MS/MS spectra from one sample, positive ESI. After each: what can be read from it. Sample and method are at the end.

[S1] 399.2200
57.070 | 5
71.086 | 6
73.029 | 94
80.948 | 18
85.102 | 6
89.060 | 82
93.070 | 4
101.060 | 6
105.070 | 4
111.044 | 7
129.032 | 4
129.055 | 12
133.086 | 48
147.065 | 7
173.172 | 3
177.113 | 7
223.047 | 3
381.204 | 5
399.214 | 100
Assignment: Tentative formulas, best first: C21H35O5S+, score 0.79. Assuming C21H35O5S+: main product ions: 147.065 C6H11O4+, 129.055 C6H9O3+, 111.044 C6H7O2+, 105.070 C8H9+, 101.060 C5H9O2+, 93.070 C7H9+, 85.102 C6H13+, 73.029 C3H5O2+, 71.086 C5H11+, 57.070 C4H9+. tR 203 s.

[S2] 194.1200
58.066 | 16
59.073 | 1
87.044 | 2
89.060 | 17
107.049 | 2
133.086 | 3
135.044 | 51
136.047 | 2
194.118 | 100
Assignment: C11H16NO2+; most likely C11H15NO2 as [M+H]+. No structure assigned. Estimated probability 0.84. tR 205 s.
Structure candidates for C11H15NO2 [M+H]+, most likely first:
- 0.20 Butyl 4-aminobenzoate, CCCCOC(=O)c1ccc(N)cc1
- 0.04 pentyl pyridine-4-carboxylate, CCCCCOC(=O)c1ccncc1
- 0.76 other
Annotated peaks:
- 58.066: C3H8N+
- 107.049: C7H7O+ (C4H9NO lost)
- 135.044: C8H7O2+ (C3H9N lost)
- 194.118: C11H16NO2+ precursor

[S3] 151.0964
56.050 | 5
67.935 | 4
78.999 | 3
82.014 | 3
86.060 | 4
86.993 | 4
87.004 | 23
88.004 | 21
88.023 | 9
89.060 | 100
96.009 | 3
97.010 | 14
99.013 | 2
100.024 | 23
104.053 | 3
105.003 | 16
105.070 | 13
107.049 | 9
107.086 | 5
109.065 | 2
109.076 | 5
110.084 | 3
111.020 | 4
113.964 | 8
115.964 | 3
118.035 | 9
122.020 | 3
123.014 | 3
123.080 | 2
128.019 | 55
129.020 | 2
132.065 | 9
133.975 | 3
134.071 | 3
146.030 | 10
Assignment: Likely Triethylene glycol, OCCOCCOCCO (C6H14O4, [M+H]+). Some main peaks are unassigned, so the spectrum may be mixed. tR 205 s.

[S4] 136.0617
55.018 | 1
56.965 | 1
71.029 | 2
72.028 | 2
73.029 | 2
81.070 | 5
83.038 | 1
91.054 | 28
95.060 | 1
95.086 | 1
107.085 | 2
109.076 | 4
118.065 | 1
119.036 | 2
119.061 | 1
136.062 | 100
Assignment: Ion formula probably C5H6N5+. tR 205 s.

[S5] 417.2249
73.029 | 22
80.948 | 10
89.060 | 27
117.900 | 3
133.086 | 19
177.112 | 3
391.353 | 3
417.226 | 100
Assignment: C22H34NaO6+; most likely C22H34O6 as [M+Na]+. No structure assigned. This scan alone may not settle the call. Estimated probability 0.82. tR 205 s.
Annotated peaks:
- 73.029: C3H5O2+
- 417.226: C22H34NaO6+ precursor

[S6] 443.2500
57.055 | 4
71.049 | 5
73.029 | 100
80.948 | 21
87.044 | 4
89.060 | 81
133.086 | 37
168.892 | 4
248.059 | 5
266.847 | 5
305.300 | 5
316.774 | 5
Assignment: C19H39O11+; most likely C19H38O11 as [M+H]+. No structure assigned. Estimated probability 0.75. tR 207 s.
Structure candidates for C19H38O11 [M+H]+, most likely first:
- 0.17 O=COCCOCCOCCOCCOCCOCCOCCOCCOCCO (in silico)
- 0.05 O=C(O)CCOCCOCCOCCOCCOCCOCCOCCOCCO
- 0.78 other
Annotated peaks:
- 71.049: C4H7O+
- 73.029: C3H5O2+
- 87.044: C4H7O2+
- 89.060: C4H9O2+
- 133.086: C6H13O3+

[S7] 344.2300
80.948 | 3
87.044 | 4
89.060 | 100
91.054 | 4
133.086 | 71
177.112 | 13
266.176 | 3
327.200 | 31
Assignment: Ion formula probably C22H31O3+. The selected precursor is its M+1 isotope peak. Estimated probability 0.89. tR 209 s.

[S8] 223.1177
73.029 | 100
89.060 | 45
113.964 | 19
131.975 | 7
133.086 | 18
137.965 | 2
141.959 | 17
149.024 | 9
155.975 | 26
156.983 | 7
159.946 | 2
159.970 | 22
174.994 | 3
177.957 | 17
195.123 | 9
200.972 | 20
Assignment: [M+H]+ of C9H18O6; best candidate, uncertain: 2-[2-[2-(2-hydroxyethoxy)ethoxy]ethoxy]ethyl formate, O=COCCOCCOCCOCCO. Likely class: Carboxylic acids and derivatives. Estimated probability 0.51. tR 209 s.
Structure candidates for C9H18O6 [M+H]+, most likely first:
- 0.51 2-[2-[2-(2-hydroxyethoxy)ethoxy]ethoxy]ethyl formate, O=COCCOCCOCCOCCO
- 0.49 other
Annotated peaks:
- 73.029: C3H5O2+
- 89.060: C4H9O2+
- 133.086: C6H13O3+ (C3H6O3 lost)
- 195.123: C8H19O5+ (CO lost)

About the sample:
Source given for the study: environmental samples
MS platform: Q Exactive
Preparation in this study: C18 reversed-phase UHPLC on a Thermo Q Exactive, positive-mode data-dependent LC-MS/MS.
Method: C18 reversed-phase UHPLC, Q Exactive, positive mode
Data set: EMP 500 Metabolomics
MassIVE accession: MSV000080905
